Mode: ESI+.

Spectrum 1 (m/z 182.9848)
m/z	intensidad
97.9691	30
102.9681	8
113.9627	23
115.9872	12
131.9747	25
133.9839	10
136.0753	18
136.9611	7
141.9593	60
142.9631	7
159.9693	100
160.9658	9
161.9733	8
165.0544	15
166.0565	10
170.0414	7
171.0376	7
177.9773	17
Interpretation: Reads as inorganic or metal-containing ion. Retention time: 0.5 min.

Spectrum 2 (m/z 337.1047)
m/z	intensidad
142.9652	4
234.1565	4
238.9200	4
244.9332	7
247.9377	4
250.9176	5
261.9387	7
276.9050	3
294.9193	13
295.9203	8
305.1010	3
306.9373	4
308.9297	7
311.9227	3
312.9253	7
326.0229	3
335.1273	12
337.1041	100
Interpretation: Composition C18H18NaO5+; not identified further. This ion alone may not settle the call. Retention time: 0.5 min.

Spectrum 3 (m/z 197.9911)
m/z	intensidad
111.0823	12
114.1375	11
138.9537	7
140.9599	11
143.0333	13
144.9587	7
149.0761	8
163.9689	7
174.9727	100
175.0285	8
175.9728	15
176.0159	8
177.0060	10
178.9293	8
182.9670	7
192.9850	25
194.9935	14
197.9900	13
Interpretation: Reads as inorganic or metal-containing ion. This scan alone may not settle the call. Retention time: 0.5 min.

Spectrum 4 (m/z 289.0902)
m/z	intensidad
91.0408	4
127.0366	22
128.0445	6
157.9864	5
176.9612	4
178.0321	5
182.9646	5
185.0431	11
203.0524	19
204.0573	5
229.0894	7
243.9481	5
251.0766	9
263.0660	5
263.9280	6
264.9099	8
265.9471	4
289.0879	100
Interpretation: Composition C10H18NaO8+; not identified further. This scan alone may not settle the call. Retention time: 0.6 min.

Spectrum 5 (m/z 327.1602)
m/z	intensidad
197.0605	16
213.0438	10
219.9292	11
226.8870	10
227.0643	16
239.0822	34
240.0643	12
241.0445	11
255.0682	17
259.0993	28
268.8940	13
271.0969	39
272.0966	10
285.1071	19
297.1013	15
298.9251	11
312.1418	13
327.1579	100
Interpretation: Best ion formula, uncertain: C20H23O4+. This scan alone may not settle the call. Some main peaks are unassigned, so the spectrum may be mixed. Retention time: 0.7 min.

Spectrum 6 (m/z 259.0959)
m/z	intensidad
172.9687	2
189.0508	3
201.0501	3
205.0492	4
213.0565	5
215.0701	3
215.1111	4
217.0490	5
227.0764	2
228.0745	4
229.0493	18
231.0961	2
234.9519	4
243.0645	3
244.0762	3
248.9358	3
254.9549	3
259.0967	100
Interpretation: Ion C15H15O4+, likely [M+H]+ of C15H14O4; structure open. Retention time: 0.7 min.

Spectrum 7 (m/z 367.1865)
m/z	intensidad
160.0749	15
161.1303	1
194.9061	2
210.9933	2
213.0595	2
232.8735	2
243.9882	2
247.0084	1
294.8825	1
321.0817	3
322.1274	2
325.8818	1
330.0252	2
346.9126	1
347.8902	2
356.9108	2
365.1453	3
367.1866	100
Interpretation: Composition C18H27N2O6+; not identified further. This scan alone may not settle the call. Retention time: 0.7 min.

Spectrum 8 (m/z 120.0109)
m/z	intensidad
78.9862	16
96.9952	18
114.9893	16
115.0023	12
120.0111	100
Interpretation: Best ion formula, uncertain: C3H6NO2S+. Retention time: 0.7 min.

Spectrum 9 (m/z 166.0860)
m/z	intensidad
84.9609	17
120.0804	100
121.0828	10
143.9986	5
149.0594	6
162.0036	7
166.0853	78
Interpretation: Phenylalanine, NC(Cc1ccccc1)C(=O)O; C9H11NO2, [M+H]+. No standard was run. Class: Carboxylic acids and derivatives. This scan alone may not settle the call. Retention time: 0.7 min.
Chance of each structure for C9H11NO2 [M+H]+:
- 92% Phenylalanine, NC(Cc1ccccc1)C(=O)O
- 8% something else
Peak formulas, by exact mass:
- m/z 120.0804 C8H10N+ phenylalanine immonium
- m/z 149.0594 C9H9O2+ (loss of NH3)
- m/z 166.0853 C9H12NO2+ precursor

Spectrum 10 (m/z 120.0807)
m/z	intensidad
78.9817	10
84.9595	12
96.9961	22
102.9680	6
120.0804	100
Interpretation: Best ion formula, uncertain: C8H10N+. This scan alone may not settle the call. Retention time: 0.8 min.

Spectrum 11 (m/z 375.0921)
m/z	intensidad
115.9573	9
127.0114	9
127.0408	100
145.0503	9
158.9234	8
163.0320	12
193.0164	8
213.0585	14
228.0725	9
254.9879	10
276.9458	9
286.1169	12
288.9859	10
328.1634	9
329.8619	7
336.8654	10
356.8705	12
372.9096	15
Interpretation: Best ion formula, uncertain: C15H19O11+. Some main peaks are unassigned, so the spectrum may be mixed. Retention time: 0.9 min.

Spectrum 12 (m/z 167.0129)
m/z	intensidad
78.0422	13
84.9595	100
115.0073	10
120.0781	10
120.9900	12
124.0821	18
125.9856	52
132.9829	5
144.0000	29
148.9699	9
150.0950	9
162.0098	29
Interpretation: Probably not a sample metabolite as such: manganese adduct ion, MnC6H10NO+. Retention time: 0.9 min.

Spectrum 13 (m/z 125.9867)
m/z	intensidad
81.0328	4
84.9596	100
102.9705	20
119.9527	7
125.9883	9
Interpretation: Probably not a sample metabolite as such: calcium adduct ion, CaC3H4NO2+. Retention time: 1.0 min.

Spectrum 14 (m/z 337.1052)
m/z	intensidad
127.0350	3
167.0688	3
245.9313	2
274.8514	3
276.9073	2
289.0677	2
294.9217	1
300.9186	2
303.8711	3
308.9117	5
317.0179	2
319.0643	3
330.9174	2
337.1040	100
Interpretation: Best ion formula, uncertain: C18H18NaO5+. This scan alone may not settle the call. Retention time: 1.0 min.

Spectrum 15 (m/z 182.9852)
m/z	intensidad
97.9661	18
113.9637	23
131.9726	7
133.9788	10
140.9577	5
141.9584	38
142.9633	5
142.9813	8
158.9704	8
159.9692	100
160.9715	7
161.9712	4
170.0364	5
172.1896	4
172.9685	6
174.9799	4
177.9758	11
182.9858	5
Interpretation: Reads as inorganic or metal-containing ion. Retention time: 1.1 min.

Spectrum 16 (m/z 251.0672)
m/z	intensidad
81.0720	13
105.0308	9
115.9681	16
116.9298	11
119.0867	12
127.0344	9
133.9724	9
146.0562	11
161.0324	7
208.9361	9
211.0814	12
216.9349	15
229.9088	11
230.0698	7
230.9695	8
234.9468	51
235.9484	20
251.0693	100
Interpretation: Best ion formula, uncertain: C14H12NaO3+. This ion alone may not settle the call. Some main peaks are unassigned, so the spectrum may be mixed. Retention time: 1.1 min.

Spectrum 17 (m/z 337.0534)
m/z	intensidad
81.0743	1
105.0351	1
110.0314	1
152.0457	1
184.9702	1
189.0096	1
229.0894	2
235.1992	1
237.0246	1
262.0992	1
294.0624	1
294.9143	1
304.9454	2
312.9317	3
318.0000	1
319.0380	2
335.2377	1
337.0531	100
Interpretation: Composition C13H14NaO9+; not identified further. This ion alone may not settle the call. Retention time: 1.2 min.

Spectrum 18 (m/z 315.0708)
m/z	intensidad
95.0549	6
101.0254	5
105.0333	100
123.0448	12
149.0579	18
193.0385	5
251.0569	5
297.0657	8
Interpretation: Best ion formula, uncertain: C14H11N4O5+. This scan alone may not settle the call. Retention time: 1.2 min.
Peak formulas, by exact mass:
- m/z 105.0333 C7H5O+
- m/z 123.0448 C7H7O2+
- m/z 251.0569 C13H7N4O2+ (loss of CH2O2 + H2O)

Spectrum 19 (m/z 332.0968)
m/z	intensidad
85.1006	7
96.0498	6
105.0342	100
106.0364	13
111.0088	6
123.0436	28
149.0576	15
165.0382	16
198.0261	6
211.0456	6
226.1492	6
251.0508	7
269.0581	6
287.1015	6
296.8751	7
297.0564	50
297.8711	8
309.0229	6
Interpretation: Tentatively 2-benzoyloxy-3,4,5-trihydroxyhexanedioic acid, O=C(OC(C(=O)O)C(O)C(O)C(O)C(=O)O)c1ccccc1 (C13H14O9, [M+NH4]+). This scan alone may not settle the call. Retention time: 1.2 min.
Chance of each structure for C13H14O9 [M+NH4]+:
- 50% 2-benzoyloxy-3,4,5-trihydroxyhexanedioic acid, O=C(OC(C(=O)O)C(O)C(O)C(O)C(=O)O)c1ccccc1
- 50% something else
Peak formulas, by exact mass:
- m/z 85.1006 C6H13+
- m/z 105.0342 C7H5O+
- m/z 111.0088 C5H3O3+
- m/z 123.0436 C7H7O2+
- m/z 165.0382 C5H9O6+
- m/z 211.0456 C6H11O8+

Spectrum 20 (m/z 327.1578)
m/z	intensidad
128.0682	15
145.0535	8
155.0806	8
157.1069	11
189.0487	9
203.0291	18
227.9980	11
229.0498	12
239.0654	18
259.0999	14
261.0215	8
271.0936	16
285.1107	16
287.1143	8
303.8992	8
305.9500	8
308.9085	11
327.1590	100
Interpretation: Composition C20H23O4+; not identified further. This scan alone may not settle the call. Retention time: 1.3 min.

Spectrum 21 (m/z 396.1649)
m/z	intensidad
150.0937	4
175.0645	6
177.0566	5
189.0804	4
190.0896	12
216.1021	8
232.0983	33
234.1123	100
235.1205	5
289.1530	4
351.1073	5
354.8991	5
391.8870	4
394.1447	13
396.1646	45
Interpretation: Best ion formula, uncertain: C19H26NO8+. Retention time: 1.4 min.
Peak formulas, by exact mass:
- m/z 216.1021 C13H14NO2+
- m/z 232.0983 C13H14NO3+
- m/z 234.1123 C13H16NO3+
- m/z 351.1073 C17H19O8+ (loss of C2H7N)
- m/z 396.1646 C19H26NO8+ precursor

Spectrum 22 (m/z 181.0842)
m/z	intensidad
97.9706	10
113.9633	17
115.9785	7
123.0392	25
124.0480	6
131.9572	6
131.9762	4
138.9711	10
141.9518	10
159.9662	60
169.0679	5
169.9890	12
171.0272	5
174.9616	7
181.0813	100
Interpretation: Reads as inorganic or metal-containing ion. This scan alone may not settle the call. Retention time: 1.4 min.

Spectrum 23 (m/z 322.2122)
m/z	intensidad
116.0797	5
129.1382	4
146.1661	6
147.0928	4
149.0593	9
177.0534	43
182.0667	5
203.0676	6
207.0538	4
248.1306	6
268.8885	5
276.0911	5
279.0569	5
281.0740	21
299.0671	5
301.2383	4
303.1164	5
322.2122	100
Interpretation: Best ion formula, uncertain: C17H28N3O3+. This scan alone may not settle the call. Retention time: 1.4 min.

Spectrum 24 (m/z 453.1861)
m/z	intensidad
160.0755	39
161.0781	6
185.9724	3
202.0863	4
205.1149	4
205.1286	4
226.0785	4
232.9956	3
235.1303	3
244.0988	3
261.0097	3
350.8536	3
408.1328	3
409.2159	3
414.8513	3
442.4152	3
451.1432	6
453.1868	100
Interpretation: Ion C21H29N2O9+, likely [M+H]+ of C21H28N2O9; structure open. This scan alone may not settle the call. Retention time: 1.4 min.
Chance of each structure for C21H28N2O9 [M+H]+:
- 10% CN(C)CCc1c[nH]c2ccc(OC3OC(COC(=O)CC(=O)O)C(O)C(O)C3O)cc12 (in silico)
- 5% CN(C)CCc1c[nH]c2cccc(OC3OC(COC(=O)CC(=O)O)C(O)C(O)C3O)c12 (in silico)
- 85% something else
Peak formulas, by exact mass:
- m/z 160.0755 C10H10NO+
- m/z 202.0863 C12H12NO2+
- m/z 235.1303 C9H19N2O5+
- m/z 453.1868 C21H29N2O9+ precursor

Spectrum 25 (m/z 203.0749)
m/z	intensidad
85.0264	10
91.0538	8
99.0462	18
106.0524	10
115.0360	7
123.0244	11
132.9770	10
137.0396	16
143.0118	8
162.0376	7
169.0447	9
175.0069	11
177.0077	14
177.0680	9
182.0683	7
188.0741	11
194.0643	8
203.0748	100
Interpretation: Not annotated. Retention time: 1.5 min.

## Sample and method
Species: Citrus sinensis
Acquired on: maXis 4G
Preparation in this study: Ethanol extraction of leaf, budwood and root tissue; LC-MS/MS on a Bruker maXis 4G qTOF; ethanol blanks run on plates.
Setting: orchard grove
Health: Sick
Extract: ethanol
Strain: Parson Brown scion
Material: Budwood
Disease rating: 3.5
Genotype: rootstock Sour Orange
Title: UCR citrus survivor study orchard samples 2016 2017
